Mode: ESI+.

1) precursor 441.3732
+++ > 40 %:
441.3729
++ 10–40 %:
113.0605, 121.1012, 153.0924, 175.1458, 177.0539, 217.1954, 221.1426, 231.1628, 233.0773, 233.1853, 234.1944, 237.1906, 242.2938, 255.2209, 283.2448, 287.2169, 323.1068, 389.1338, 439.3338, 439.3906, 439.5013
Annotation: Best ion formula, uncertain: C30H49O2+. Much of the strong signal is not assigned to this ion. It comes off at 8.1 min.

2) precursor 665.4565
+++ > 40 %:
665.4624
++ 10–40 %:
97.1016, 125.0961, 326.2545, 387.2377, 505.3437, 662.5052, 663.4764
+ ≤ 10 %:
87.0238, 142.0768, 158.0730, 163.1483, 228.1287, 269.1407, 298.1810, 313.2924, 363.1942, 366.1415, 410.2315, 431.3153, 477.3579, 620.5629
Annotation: Ion formula C36H66NaO9+; adduct and structure open. Another ion of the same compound would help confirm this. (p = 0.96). It comes off at 8.3 min.
Assigned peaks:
  665.4624 = precursor
  431.3153 = C25H44NaO4+
  313.2924 = C23H37+
  269.1407 = C14H21O5+
  163.1483 = C12H19+
  125.0961 = C8H13O+
  97.1016 = C7H13+

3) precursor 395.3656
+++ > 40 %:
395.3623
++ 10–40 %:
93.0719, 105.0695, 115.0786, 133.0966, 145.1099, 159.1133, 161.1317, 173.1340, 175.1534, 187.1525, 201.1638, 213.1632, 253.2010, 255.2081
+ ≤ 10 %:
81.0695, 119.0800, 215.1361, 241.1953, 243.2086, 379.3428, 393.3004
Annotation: Best ion formula, uncertain: C29H47+. It comes off at 8.4 min.

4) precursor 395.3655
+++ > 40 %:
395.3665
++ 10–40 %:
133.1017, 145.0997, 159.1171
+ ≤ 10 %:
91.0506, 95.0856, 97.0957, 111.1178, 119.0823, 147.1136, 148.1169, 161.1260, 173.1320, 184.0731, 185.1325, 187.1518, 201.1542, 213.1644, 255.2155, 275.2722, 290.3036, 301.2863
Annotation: Best ion formula, uncertain: C29H47+. (p = 0.64). It comes off at 8.4 min.
Structure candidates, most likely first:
  20% Ikshusterol, CCC(CCC(C)C1CCC2C3C(O)C=C4CC(O)CCC4(C)C3CCC12C)C(C)C as [M+H-2H2O]+
  9% CC=C(CCC(C)C1CCC2C3CC=C4C=CCCC4(C)C3CCC12C)C(C)C as [M+H]+
  8% CCC(C=CC(C)C1CCC2C3CC=C4C=CCCC4(C)C3CCC12C)C(C)C as [M+H]+
  3% CCC(CCC(C)C1CCC2C3C=CC4=CC=CCC4(C)C3CCC12C)C(C)C as [M+H]+
  60% something else
Assigned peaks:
  395.3665 = precursor
  301.2863 = C22H37+
  275.2722 = C20H35+
  213.1644 = C16H21+
  185.1325 = C14H17+
  173.1320 = C13H17+
  159.1171 = C12H15+
  145.0997 = C11H13+
  133.1017 = C10H13+
  111.1178 = C8H15+
  95.0856 = C7H11+

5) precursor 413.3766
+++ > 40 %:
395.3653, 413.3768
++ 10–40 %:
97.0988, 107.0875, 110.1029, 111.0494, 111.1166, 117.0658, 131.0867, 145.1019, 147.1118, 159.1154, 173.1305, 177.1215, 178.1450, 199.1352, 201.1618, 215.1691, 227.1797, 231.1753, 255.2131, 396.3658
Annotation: Ion formula C29H49O+; adduct and structure open. It comes off at 8.4 min.

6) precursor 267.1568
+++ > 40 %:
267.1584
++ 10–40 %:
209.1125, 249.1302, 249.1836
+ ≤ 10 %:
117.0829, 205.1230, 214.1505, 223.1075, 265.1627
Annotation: Best ion formula, uncertain: C15H23O4+. A better scan would help confirm this. It comes off at 8.5 min.

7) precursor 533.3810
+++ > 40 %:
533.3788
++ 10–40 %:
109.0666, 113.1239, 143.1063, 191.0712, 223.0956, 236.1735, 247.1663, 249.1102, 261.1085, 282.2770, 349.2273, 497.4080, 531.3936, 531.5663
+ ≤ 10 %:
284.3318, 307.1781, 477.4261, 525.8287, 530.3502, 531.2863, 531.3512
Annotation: Neutral losses: HCl to 497.4080. Low-mass fragments fit 109.0666 C7H9O+. No confident formula. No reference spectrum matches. It comes off at 8.5 min.

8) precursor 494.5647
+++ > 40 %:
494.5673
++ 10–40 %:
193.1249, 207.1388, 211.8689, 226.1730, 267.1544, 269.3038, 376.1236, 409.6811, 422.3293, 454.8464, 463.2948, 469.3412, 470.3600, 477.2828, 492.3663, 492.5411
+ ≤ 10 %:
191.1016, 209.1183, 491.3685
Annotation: Best ion formula, uncertain: C34H72N+. A better scan would help confirm this. Much of the strong signal is not assigned to this ion. It comes off at 8.6 min.

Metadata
MS platform: maXis
Study design: Healthy volunteers wore silver-threaded (X-Static) and non-silver T-shirts in alternating phases over about 11 weeks. Skin swabs from armpits, chest and back, plus shirt swabs, were profiled by LC-MS/MS to see how silver clothing changes skin chemistry and microbiome.
Run type: blank
Method: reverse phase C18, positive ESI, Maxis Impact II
Title: Lululemon clothes study
Accession: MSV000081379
